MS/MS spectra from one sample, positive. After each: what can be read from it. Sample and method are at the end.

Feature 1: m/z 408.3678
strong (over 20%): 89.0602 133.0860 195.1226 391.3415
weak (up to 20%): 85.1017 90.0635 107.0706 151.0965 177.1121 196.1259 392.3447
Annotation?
[M+NH4]+ of C22H46O5; a weak lead is 2-[2-[2-(2-tetradecoxyethoxy)ethoxy]ethoxy]ethanol, CCCCCCCCCCCCCCOCCOCCOCCOCCO or something close to it. Class: Organooxygen compounds. Confidence 0.69. Elutes at 348 s.
Fragment ions: 85.1017: C6H13+ | 107.0706: C4H11O3+ | 151.0965: C6H15O4+ | 195.1226: C8H19O5+ | 391.3415: C22H47O5+ (loss of NH3)
Structure candidates for C22H46O5 [M+NH4]+, most likely first: 2-[2-[2-(2-tetradecoxyethoxy)ethoxy]ethoxy]ethanol, CCCCCCCCCCCCCCOCCOCCOCCOCCO (0.69) | something else (0.31)

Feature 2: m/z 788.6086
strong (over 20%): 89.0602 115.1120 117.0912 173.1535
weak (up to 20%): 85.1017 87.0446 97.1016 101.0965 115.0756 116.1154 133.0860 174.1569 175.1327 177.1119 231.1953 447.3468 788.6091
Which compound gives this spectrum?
[M+NH4]+ of C40H82O13; a weak lead is CCCCCCCCCCCCCCCCOCCOCCOCCOCCOCCOCCOCCOCCOCCOCCOCCOCCO or something close to it. A better scan would help confirm this. Confidence 0.50. Elutes at 344 s.
Fragment ions: 85.1017: C6H13+ | 87.0446: C4H7O2+ | 89.0602: C4H9O2+ | 97.1016: C7H13+ | 101.0965: C6H13O+ | 115.0756: C6H11O2+ | 115.1120: C7H15O+ | 117.0912: C6H13O2+ | 133.0860: C6H13O3+ | 173.1535: C10H21O2+ | 175.1327: C9H19O3+ | 177.1119: C8H17O4+ | 231.1953: C13H27O3+ | 788.6091: precursor
Structure candidates for C40H82O13 [M+NH4]+, most likely first: CCCCCCCCCCCCCCCCOCCOCCOCCOCCOCCOCCOCCOCCOCCOCCOCCOCCO (0.31) | CCCCCCCCC(CCCCCC)COCCOCCOCCOCCOCCOCCOCCOCCOCCOCCOCCOCCO (0.04) | CCCCCCCCCCCCC(CC)COCCOCCOCCOCCOCCOCCOCCOCCOCCOCCOCCOCCO (0.03) | something else (0.62)

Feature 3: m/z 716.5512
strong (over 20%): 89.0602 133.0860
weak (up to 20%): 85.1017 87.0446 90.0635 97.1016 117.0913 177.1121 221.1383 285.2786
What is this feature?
[M+NH4]+ of C36H74O12; a weak lead is CCCCCCCCCCCCCCOCCOCCOCCOCCOCCOCCOCCOCCOCCOCCOCCO or something close to it. Confidence 0.69. Elutes at 344 s.
Fragment ions: 85.1017: C6H13+ | 87.0446: C4H7O2+ | 89.0602: C4H9O2+ | 97.1016: C7H13+ | 117.0913: C6H13O2+ | 133.0860: C6H13O3+ | 177.1121: C8H17O4+ | 221.1383: C10H21O5+ | 285.2786: C18H37O2+
Structure candidates for C36H74O12 [M+NH4]+, most likely first: CCCCCCCCCCCCCCOCCOCCOCCOCCOCCOCCOCCOCCOCCOCCOCCO (0.69) | something else (0.31)

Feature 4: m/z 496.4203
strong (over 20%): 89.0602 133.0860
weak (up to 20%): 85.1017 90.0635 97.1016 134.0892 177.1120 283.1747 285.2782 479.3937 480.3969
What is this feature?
[M+NH4]+ of C26H54O7; a weak lead is 3,6,9,12,15,18-Hexaoxadotriacontan-1-ol, CCCCCCCCCCCCCCOCCOCCOCCOCCOCCOCCO or something close to it. Confidence 0.59. Elutes at 349 s.
Fragment ions: 85.1017: C6H13+ | 97.1016: C7H13+ | 283.1747: C12H27O7+ | 479.3937: C26H55O7+ (loss of NH3)
Structure candidates for C26H54O7 [M+NH4]+, most likely first: 3,6,9,12,15,18-Hexaoxadotriacontan-1-ol, CCCCCCCCCCCCCCOCCOCCOCCOCCOCCOCCO (0.59) | something else (0.41)

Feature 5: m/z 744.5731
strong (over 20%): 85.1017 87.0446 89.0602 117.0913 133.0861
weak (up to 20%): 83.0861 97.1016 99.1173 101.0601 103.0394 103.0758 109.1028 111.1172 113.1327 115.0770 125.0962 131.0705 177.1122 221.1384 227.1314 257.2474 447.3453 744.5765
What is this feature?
Small ions: 133.0861 C6H13O3+, 131.0705 C6H11O3+, 117.0913 C6H13O2+, 111.1172 C8H15+, 103.0394 C4H7O3+, 101.0601 C5H9O2+, 99.1173 C7H15+, 97.1016 C7H13+, 89.0602 C4H9O2+, 87.0446 C4H7O2+, 85.1017 C6H13+, 83.0861 C6H11+. No formula scored well. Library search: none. Elutes at 347 s.

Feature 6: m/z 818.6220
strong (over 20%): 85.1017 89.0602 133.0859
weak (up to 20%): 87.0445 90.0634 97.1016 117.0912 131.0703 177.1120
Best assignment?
[M+NH4]+ of C41H84O14; a weak lead is CCCCCCCCCCCCCCCOCCOCCOCCOCCOCCOCCOCCOCCOCCOCCOCCOCCOCCO or something close to it. Confidence 0.50. Elutes at 348 s.
Fragment ions: 85.1017: C6H13+ | 87.0445: C4H7O2+ | 89.0602: C4H9O2+ | 97.1016: C7H13+ | 117.0912: C6H13O2+ | 131.0703: C6H11O3+ | 133.0859: C6H13O3+ | 177.1120: C8H17O4+
Structure candidates for C41H84O14 [M+NH4]+, most likely first: CCCCCCCCCCCCCCCOCCOCCOCCOCCOCCOCCOCCOCCOCCOCCOCCOCCOCCO (0.50) | something else (0.50)

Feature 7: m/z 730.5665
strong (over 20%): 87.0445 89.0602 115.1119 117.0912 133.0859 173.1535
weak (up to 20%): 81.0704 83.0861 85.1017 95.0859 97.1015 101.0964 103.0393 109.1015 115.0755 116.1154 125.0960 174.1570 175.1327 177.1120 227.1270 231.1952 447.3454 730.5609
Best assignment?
[M+NH4]+ of C37H76O12; a weak lead is CCCCCCCCCCCCCCCOCCOCCOCCOCCOCCOCCOCCOCCOCCOCCOCCO or something close to it. A better scan would help confirm this. Confidence 0.51. Elutes at 340 s.
Fragment ions: 81.0704: C6H9+ | 83.0861: C6H11+ | 85.1017: C6H13+ | 87.0445: C4H7O2+ | 89.0602: C4H9O2+ | 95.0859: C7H11+ | 97.1015: C7H13+ | 101.0964: C6H13O+ | 103.0393: C4H7O3+ | 109.1015: C8H13+ | 115.0755: C6H11O2+ | 115.1119: C7H15O+ | 117.0912: C6H13O2+ | 125.0960: C8H13O+ | 133.0859: C6H13O3+ | 173.1535: C10H21O2+ | 175.1327: C9H19O3+ | 177.1120: C8H17O4+ | 231.1952: C13H27O3+ | 730.5609: precursor
Structure candidates for C37H76O12 [M+NH4]+, most likely first: CCCCCCCCCCCCCCCOCCOCCOCCOCCOCCOCCOCCOCCOCCOCCOCCO (0.30) | something else (0.70)

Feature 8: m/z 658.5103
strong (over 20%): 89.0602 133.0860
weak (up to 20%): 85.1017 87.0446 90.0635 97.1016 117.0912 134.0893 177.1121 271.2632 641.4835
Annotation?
[M+NH4]+ of C33H68O11; a weak lead is C13-Alcohol-10-ethoxylate, CCCCCCCCCCCCCOCCOCCOCCOCCOCCOCCOCCOCCOCCOCCO or something close to it. Class: Organooxygen compounds. Confidence 0.52. Elutes at 341 s.
Fragment ions: 85.1017: C6H13+ | 87.0446: C4H7O2+ | 89.0602: C4H9O2+ | 97.1016: C7H13+ | 117.0912: C6H13O2+ | 133.0860: C6H13O3+ | 177.1121: C8H17O4+ | 271.2632: C17H35O2+ | 641.4835: C33H69O11+ (loss of NH3)
Structure candidates for C33H68O11 [M+NH4]+, most likely first: C13-Alcohol-10-ethoxylate, CCCCCCCCCCCCCOCCOCCOCCOCCOCCOCCOCCOCCOCCOCCO (0.41) | CC(C)CCCCCCCCCCOCCOCCOCCOCCOCCOCCOCCOCCOCCOCCO (0.05) | something else (0.54)

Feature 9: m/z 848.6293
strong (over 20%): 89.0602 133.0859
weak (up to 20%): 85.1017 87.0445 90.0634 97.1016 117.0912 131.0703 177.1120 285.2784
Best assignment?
Likely formula C42H86O15 ([M+NH4]+, ion C42H90NO15+). Class: Organooxygen compounds. Confidence 0.78. Elutes at 342 s.
Fragment ions: 85.1017: C6H13+ | 87.0445: C4H7O2+ | 89.0602: C4H9O2+ | 97.1016: C7H13+ | 117.0912: C6H13O2+ | 131.0703: C6H11O3+ | 133.0859: C6H13O3+ | 177.1120: C8H17O4+ | 285.2784: C18H37O2+
Structure candidates for C42H86O15 [M+NH4]+, most likely first: CCCCCCCCCCCCCCOCCOCCOCCOCCOCCOCCOCCOCCOCCOCCOCCOCCOCCOCCO (0.47) | something else (0.53)

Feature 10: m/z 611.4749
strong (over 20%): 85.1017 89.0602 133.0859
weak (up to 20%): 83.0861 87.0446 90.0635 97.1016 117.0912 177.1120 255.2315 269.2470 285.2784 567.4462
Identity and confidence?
[M+H]+ of C32H66O10; a weak lead is CCCCCCCCCCCCCCOCCOCCOCCOCCOCCOCCOCCOCCOCCO or something close to it. Confidence 0.51. Elutes at 345 s.
Fragment ions: 83.0861: C6H11+ | 85.1017: C6H13+ | 87.0446: C4H7O2+ | 89.0602: C4H9O2+ | 97.1016: C7H13+ | 117.0912: C6H13O2+ | 133.0859: C6H13O3+ | 177.1120: C8H17O4+ | 255.2315: C16H31O2+ | 269.2470: C17H33O2+ | 285.2784: C18H37O2+ | 567.4462: C30H63O9+ (loss of C2H4O)
Structure candidates for C32H66O10 [M+H]+, most likely first: CCCCCCCCCCCCCCOCCOCCOCCOCCOCCOCCOCCOCCOCCO (0.40) | something else (0.60)

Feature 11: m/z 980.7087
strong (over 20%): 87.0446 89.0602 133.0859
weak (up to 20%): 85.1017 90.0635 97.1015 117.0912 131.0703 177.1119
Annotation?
[M+NH4]+ of C48H98O18; a weak lead is CCCCCCCCCCCCCCOCCOCCOCCOCCOCCOCCOCCOCCOCCOCCOCCOCCOCCOCCOCCOCCOCCO or something close to it. Confidence 0.51. Elutes at 341 s.
Fragment ions: 85.1017: C6H13+ | 87.0446: C4H7O2+ | 89.0602: C4H9O2+ | 97.1015: C7H13+ | 117.0912: C6H13O2+ | 131.0703: C6H11O3+ | 133.0859: C6H13O3+ | 177.1119: C8H17O4+
Structure candidates for C48H98O18 [M+NH4]+, most likely first: CCCCCCCCCCCCCCOCCOCCOCCOCCOCCOCCOCCOCCOCCOCCOCCOCCOCCOCCOCCOCCOCCO (0.30) | something else (0.70)

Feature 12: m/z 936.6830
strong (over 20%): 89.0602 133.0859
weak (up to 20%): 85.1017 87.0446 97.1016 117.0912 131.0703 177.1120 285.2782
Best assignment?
[M+NH4]+ of C46H94O17; a weak lead is CCCCCCCCCCCCCCOCCOCCOCCOCCOCCOCCOCCOCCOCCOCCOCCOCCOCCOCCOCCOCCO or something close to it. Confidence 0.52. Elutes at 342 s.
Fragment ions: 85.1017: C6H13+ | 87.0446: C4H7O2+ | 89.0602: C4H9O2+ | 97.1016: C7H13+ | 117.0912: C6H13O2+ | 131.0703: C6H11O3+ | 133.0859: C6H13O3+ | 177.1120: C8H17O4+ | 285.2782: C18H37O2+
Structure candidates for C46H94O17 [M+NH4]+, most likely first: CCCCCCCCCCCCCCOCCOCCOCCOCCOCCOCCOCCOCCOCCOCCOCCOCCOCCOCCOCCOCCO (0.41) | something else (0.59)

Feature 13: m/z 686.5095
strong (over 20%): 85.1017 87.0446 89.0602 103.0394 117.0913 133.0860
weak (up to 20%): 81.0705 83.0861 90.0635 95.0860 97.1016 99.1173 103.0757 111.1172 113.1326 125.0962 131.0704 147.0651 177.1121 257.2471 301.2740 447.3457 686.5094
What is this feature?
Small ions: 147.0651 C6H11O4+, 133.0860 C6H13O3+, 131.0704 C6H11O3+, 117.0913 C6H13O2+, 113.1326 C8H17+, 111.1172 C8H15+, 103.0757 C5H11O2+, 103.0394 C4H7O3+, 99.1173 C7H15+, 97.1016 C7H13+, 89.0602 C4H9O2+, 87.0446 C4H7O2+, 85.1017 C6H13+, 83.0861 C6H11+. No formula scored well. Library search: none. Elutes at 344 s.

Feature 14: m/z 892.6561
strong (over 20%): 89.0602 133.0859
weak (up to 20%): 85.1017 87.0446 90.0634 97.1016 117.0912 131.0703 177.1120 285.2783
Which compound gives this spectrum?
[M+NH4]+ of C44H90O16; a weak lead is CCCCCCCCCCCCCCOCCOCCOCCOCCOCCOCCOCCOCCOCCOCCOCCOCCOCCOCCOCCO or something close to it. Confidence 0.52. Elutes at 342 s.
Fragment ions: 85.1017: C6H13+ | 87.0446: C4H7O2+ | 89.0602: C4H9O2+ | 97.1016: C7H13+ | 117.0912: C6H13O2+ | 131.0703: C6H11O3+ | 133.0859: C6H13O3+ | 177.1120: C8H17O4+ | 285.2783: C18H37O2+
Structure candidates for C44H90O16 [M+NH4]+, most likely first: CCCCCCCCCCCCCCOCCOCCOCCOCCOCCOCCOCCOCCOCCOCCOCCOCCOCCOCCOCCO (0.33) | something else (0.67)

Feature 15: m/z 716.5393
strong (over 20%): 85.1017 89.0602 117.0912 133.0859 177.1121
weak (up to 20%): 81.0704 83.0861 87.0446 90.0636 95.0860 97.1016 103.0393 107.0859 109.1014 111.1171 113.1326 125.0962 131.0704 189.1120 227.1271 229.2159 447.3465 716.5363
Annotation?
Small ions: 133.0859 C6H13O3+, 117.0912 C6H13O2+, 111.1171 C8H15+, 109.1014 C8H13+, 103.0393 C4H7O3+, 97.1016 C7H13+, 95.0860 C7H11+, 89.0602 C4H9O2+, 87.0446 C4H7O2+, 85.1017 C6H13+, 83.0861 C6H11+. No formula scored well. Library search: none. Elutes at 338 s.

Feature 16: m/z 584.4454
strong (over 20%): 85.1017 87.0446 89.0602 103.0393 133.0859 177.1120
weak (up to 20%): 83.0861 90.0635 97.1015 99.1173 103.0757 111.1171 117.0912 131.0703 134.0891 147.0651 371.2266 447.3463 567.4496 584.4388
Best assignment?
[M+H]+ of C30H62O10; a weak lead is Polidocanol, CCCCCCCCCCCCOCCOCCOCCOCCOCCOCCOCCOCCOCCO or something close to it. What was isolated is the M+1 isotope of that ion. Confidence 0.50. Elutes at 339 s.

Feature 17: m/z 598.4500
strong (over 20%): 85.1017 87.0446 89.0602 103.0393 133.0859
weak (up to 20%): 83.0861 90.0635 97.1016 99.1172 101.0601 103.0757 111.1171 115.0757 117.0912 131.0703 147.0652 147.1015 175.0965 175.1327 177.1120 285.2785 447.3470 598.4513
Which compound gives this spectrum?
[M+NH4]+ of C30H60O10; a weak lead is CCCCCCCCCCCCCCOCCOCCOCCOCCOCCOCCOCCOCC(=O)O or something close to it. Confidence 0.62. Elutes at 344 s.
Fragment ions: 83.0861: C6H11+ | 85.1017: C6H13+ | 87.0446: C4H7O2+ | 89.0602: C4H9O2+ | 97.1016: C7H13+ | 99.1172: C7H15+ | 101.0601: C5H9O2+ | 103.0393: C4H7O3+ | 103.0757: C5H11O2+ | 111.1171: C8H15+ | 115.0757: C6H11O2+ | 117.0912: C6H13O2+ | 131.0703: C6H11O3+ | 133.0859: C6H13O3+ | 147.0652: C6H11O4+ | 147.1015: C7H15O3+ | 175.0965: C8H15O4+ | 175.1327: C9H19O3+ | 177.1120: C8H17O4+ | 285.2785: C18H37O2+ | 598.4513: precursor
Structure candidates for C30H60O10 [M+NH4]+, most likely first: CCCCCCCCCCCCCCOCCOCCOCCOCCOCCOCCOCCOCC(=O)O (0.62) | something else (0.38)

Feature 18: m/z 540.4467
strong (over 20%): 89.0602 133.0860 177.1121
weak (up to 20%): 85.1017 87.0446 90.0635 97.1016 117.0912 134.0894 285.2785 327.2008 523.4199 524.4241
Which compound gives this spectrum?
[M+NH4]+ of C28H58O8; a weak lead is CCCCCCCCCCCCCCOCCOCCOCCOCCOCCOCCOCCO or something close to it. Confidence 0.53. Elutes at 349 s.
Fragment ions: 85.1017: C6H13+ | 87.0446: C4H7O2+ | 97.1016: C7H13+ | 117.0912: C6H13O2+ | 285.2785: C18H37O2+ | 327.2008: C14H31O8+ | 523.4199: C28H59O8+ (loss of NH3)
Structure candidates for C28H58O8 [M+NH4]+, most likely first: CCCCCCCCCCCCCCOCCOCCOCCOCCOCCOCCOCCO (0.53) | something else (0.47)

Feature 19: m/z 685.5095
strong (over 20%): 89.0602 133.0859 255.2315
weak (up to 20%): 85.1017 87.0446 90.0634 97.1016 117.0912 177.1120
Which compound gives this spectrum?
Candidate ion formulas, none certain: C35H73O12+ (score 0.53, explains 85%). The first would be C35H72O12 as [M+H]+. If C35H73O12+: fragment formulas: 255.2315 C16H31O2+, 177.1120 C8H17O4+, 133.0859 C6H13O3+, 117.0912 C6H13O2+, 97.1016 C7H13+, 89.0602 C4H9O2+, 87.0446 C4H7O2+, 85.1017 C6H13+. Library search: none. Elutes at 338 s.

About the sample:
Listed for the study as a whole: Homo sapiens, environmental samples
MS platform: Orbitrap (Q-Exactive)
Preparation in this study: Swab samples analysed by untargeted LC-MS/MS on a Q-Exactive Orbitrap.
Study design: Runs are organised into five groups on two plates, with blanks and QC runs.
Material: swab
Repository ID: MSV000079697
